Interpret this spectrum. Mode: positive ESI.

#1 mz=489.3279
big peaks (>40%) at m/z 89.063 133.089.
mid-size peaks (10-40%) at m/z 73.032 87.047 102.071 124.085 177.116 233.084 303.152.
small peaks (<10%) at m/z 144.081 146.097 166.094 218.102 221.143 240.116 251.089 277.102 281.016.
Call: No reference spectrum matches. No confident formula. Small ions: 146.097 C10H12N+, 144.081 C10H10N+. Retention time: 3.9 min.

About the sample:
Species: Homo sapiens
Instrument: maXis
Preparation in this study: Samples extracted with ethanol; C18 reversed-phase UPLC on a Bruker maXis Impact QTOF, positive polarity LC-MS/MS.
Clinical group: healthy late preterm infant
Material: oral cavity swab
Method: C18 RP-UPLC maXis Impact positive mode
Tags: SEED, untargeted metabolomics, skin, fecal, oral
